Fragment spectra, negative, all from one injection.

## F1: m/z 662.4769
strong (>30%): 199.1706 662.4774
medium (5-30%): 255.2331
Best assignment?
Ion C35H69NO8P-, likely [M-H]- of C35H70NO8P; structure open. Class: Glycerophospholipids. Estimated probability 0.99.
Annotated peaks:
  662.4774 C35H69NO8P- (precursor)
  255.2331 C16H31O2-
  199.1706 C12H23O2-

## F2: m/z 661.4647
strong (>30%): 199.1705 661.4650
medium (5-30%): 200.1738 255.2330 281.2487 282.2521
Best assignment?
Lipid PE 30:1 (C35H68NO8P, [M-H]-); chains and positions are not fixed. The selected precursor is its M+1 isotope peak. Estimated probability 0.90.

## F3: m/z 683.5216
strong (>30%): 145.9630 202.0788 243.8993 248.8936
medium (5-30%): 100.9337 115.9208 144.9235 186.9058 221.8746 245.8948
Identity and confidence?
Likely inorganic or metal-containing ion. Estimated probability 0.65.

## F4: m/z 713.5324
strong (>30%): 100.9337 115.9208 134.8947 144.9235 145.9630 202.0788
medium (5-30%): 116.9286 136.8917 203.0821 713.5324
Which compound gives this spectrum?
Unknown.

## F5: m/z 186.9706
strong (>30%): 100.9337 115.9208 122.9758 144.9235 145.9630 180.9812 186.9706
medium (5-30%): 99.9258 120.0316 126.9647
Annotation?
Likely inorganic or metal-containing ion. Estimated probability 0.80.

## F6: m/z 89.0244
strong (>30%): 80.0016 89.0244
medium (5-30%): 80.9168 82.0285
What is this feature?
Ion formula probably C3H5O3-.

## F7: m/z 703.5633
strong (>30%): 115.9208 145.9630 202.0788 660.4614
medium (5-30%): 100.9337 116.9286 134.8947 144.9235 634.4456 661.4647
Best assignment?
Not annotated.

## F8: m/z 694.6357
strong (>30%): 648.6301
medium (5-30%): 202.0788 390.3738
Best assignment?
Ion formula C43H84NO5-; adduct and structure open. Class: Sphingolipids. Estimated probability 0.99.
Annotated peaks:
  648.6301 C42H82NO3- (loss of CH2O2)
  390.3738 C26H48NO-

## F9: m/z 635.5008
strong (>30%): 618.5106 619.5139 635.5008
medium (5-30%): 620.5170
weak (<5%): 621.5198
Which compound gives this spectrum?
Likely inorganic or metal-containing ion. Estimated probability 0.65.
